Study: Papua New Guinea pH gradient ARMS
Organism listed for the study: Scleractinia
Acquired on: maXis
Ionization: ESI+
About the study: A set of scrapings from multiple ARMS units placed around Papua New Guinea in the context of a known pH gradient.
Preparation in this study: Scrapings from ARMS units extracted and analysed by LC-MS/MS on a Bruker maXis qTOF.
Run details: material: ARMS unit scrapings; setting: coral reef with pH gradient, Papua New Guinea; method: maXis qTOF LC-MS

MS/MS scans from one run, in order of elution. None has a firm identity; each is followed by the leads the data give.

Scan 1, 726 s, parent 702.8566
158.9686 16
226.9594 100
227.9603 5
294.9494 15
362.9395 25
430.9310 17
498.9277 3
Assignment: Reads as salt cluster ion (C7H14O21P2Na9+). This scan alone may not settle the call. Confidence 0.77.

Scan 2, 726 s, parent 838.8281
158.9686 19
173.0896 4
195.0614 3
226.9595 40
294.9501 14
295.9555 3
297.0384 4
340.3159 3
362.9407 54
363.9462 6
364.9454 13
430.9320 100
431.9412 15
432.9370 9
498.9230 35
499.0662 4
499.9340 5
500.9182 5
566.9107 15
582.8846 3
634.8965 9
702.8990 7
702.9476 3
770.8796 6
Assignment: Reads as salt cluster ion (C9H8O17F12P2Na7+). This scan alone may not settle the call. Confidence 0.70.

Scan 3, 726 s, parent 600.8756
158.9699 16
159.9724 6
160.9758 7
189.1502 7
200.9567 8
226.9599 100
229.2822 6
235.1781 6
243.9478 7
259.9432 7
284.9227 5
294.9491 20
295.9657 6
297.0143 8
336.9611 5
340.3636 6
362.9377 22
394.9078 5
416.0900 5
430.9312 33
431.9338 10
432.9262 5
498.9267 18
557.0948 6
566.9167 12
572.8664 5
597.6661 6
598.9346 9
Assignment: Reads as inorganic or metal-containing ion. Confidence 0.80.
